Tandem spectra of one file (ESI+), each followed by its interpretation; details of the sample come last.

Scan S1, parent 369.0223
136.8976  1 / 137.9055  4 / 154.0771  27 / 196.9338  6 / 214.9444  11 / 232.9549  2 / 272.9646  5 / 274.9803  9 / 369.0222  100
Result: Reads as inorganic or metal-containing ion. Retention 4.4 min.

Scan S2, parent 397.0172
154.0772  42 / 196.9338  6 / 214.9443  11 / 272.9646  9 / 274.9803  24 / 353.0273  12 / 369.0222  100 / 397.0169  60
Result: Mass differences fit CO to 369.0222, CO2 to 353.0273. Retention 4.4 min.

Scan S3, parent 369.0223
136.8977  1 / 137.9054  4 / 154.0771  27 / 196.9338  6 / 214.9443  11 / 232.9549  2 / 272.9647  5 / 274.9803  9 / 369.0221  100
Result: Reads as inorganic or metal-containing ion. Retention 4.5 min.

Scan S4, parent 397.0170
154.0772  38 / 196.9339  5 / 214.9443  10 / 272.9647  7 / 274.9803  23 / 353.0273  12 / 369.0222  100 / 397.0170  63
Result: Candidate ion formulas, none certain: C19H14BrN2O3+, score 0.26. Mass differences fit CO to 369.0222, CO2 to 353.0273. Retention 4.5 min.

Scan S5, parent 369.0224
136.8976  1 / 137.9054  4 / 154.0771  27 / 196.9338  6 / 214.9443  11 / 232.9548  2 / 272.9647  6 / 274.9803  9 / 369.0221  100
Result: Reads as inorganic or metal-containing ion. Retention 4.6 min.

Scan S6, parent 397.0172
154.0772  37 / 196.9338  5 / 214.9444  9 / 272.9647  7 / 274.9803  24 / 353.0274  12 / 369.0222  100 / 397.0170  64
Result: Mass differences fit CO to 369.0222, CO2 to 353.0274. Retention 4.6 min.

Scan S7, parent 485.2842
88.0390  29 [C3H6NO2+] / 95.0851  11 [C7H11+] / 123.0799  28 [C8H11O+] / 142.1585  14 [C9H20N+] / 151.0748  11 [C9H11O2+] / 167.1060  8 [C10H15O2+] / 168.1376  5 [C10H18NO+] / 169.0853  12 [C9H13O3+] / 195.1008  8 [C11H15O3+] / 212.1637  31 [C12H22NO2+] / 213.1113  27 [C11H17O4+] / 229.1902  22 [C12H25N2O2+] / 255.1692  100 [C13H23N2O3+] / 273.1795  12 [C13H25N2O4+] / 317.2056  40 [C15H29N2O5+] / 485.2840  83 [precursor]
Result: Best ion formula, uncertain: C24H41N2O8+. Retention 4.7 min.

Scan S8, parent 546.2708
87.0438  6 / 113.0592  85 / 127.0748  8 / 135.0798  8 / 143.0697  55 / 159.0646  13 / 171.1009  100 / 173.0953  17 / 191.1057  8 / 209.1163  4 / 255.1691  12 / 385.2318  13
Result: Low-mass fragments fit 171.1009 C9H15O3+, 159.0646 C7H11O4+, 143.0697 C7H11O3+, 135.0798 C9H11O+, 127.0748 C7H11O2+, 113.0592 C6H9O2+, 87.0438 C4H7O2+. Retention 4.7 min.

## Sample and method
Organism: Homo sapiens
Acquired on: Q Exactive
Study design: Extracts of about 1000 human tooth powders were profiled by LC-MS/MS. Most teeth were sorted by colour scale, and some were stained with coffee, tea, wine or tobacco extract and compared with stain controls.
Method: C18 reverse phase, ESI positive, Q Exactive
Material: tooth powder
Extract: methanol-water (1:1)
Clinical group: no disease reported
Title: phase2 1000 teeth
Repository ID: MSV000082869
